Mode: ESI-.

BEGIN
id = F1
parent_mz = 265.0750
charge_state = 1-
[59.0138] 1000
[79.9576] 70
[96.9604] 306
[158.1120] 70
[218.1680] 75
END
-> Tentative composition C10H17O6S-. A better scan would help confirm this. Elutes at 2.4 min. Collision energy 77.
Peak assignments: 59.0138 = C2H3O2- | 96.9604 = HO4S-

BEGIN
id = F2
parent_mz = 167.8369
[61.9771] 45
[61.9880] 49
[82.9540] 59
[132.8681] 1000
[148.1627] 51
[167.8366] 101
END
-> Reads as inorganic or metal-containing ion. Elutes at 2.4 min. Collision energy 77.

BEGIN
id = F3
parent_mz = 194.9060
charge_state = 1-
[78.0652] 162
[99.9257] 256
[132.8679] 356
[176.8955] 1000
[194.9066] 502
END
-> Reads as inorganic or metal-containing ion. A better scan would help confirm this. Elutes at 2.3 min. Collision energy 77.

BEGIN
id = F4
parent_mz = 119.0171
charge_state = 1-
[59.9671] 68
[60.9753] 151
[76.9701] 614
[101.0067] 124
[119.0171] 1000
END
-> Tentative composition C4H7O2S-. Elutes at 2.4 min. Collision energy 77.
Peak assignments: 60.9753 = CHOS- (C3H6O lost) | 76.9701 = CHO2S- (C3H6 lost) | 101.0067 = C4H5OS- (H2O lost) | 119.0171 = C4H7O2S- (precursor)

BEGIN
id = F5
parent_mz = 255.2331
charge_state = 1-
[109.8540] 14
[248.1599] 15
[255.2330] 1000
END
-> Tentative composition C16H31O2-. A better scan would help confirm this. Elutes at 2.4 min. Collision energy 77.

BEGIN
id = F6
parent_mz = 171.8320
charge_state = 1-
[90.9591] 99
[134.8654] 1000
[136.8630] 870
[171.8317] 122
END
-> Reads as inorganic or metal-containing ion. A better scan would help confirm this. Elutes at 2.5 min. Collision energy 77.

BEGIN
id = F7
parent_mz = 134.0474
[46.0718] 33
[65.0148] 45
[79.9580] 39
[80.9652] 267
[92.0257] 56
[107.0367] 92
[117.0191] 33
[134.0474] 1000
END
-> The ion is C5H4N5-. Elutes at 2.4 min. Collision energy 77.

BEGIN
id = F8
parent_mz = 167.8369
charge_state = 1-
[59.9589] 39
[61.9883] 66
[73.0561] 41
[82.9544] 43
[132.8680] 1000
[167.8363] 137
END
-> Reads as inorganic or metal-containing ion. Elutes at 2.5 min. Collision energy 77.

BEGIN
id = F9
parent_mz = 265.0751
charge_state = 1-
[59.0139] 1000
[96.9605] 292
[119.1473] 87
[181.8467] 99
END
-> Ion C10H17O6S-, likely [M-H]- of C10H18O6S; structure open. Elutes at 2.4 min. Collision energy 77.
Peak assignments: 59.0139 = C2H3O2- | 96.9605 = HO4S-

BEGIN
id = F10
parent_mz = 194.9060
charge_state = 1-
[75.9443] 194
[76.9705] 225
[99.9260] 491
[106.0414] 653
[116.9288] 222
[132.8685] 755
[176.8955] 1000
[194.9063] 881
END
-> Reads as inorganic or metal-containing ion. Elutes at 2.5 min. Collision energy 77.

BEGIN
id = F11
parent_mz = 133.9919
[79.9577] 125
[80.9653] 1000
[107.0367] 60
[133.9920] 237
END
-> Likely 2-cyanoethanesulfonic acid, N#CCCS(=O)(=O)O (C3H5NO3S, [M-H]-). Elutes at 2.5 min. Collision energy 77.
Peak assignments: 80.9653 = HO3S- (C3H3N lost) | 133.9920 = C3H4NO3S- (precursor)
Chance of each structure for C3H5NO3S [M-H]-: 2-cyanoethanesulfonic acid, N#CCCS(=O)(=O)O (0.78) | other (0.22)

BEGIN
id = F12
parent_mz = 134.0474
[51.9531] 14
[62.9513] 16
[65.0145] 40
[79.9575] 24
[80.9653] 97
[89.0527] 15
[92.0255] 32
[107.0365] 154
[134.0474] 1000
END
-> Tentatively Adenine, Nc1nc[nH]c2ncnc1-2 (C5H5N5, [M-H]-). A better scan would help confirm this. Elutes at 2.4 min. Collision energy 77.
Peak assignments: 65.0145 = C3HN2- (C2H3N3 lost) | 92.0255 = C4H2N3- (CH2N2 lost) | 107.0365 = C4H3N4- (HCN lost) | 134.0474 = C5H4N5- (precursor)
Chance of each structure for C5H5N5 [M-H]-: Adenine, Nc1nc[nH]c2ncnc1-2 (0.62) | 1H-Pyrazolo[3,4-d]pyrimidin-4-amine, Nc1ncnc2[nH]ncc12 (0.04) | other (0.34)

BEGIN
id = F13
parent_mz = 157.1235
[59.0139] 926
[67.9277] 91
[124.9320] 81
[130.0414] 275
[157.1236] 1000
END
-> Ion C9H17O2-, likely [M-H]- of C9H18O2; structure open. The spectrum may be mixed. Elutes at 2.4 min. Collision energy 77.
Peak assignments: 59.0139 = C2H3O2- (C7H14 lost) | 157.1236 = C9H17O2- (precursor)
Chance of each structure for C9H18O2 [M-H]-: Heptyl acetate, CCCCCCCOC(C)=O (0.28) | other (0.72)

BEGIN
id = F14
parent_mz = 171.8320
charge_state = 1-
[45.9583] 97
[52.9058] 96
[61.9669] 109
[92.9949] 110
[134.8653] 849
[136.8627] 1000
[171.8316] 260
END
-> Reads as inorganic or metal-containing ion. A better scan would help confirm this. Elutes at 2.4 min. Collision energy 77.

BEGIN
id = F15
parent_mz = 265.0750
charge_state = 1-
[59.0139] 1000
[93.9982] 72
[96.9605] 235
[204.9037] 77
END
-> Tentative composition C10H17O6S-. Elutes at 2.5 min. Collision energy 77.
Peak assignments: 59.0139 = C2H3O2- | 96.9605 = HO4S-

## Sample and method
Organism or sample type: Escherichia coli
MS platform: Thermo Orbitrap Exploris 240
Sample: dose: 4x MIC; material: bacterial cell pellet; time: 4 h; strain: clinical isolate
Data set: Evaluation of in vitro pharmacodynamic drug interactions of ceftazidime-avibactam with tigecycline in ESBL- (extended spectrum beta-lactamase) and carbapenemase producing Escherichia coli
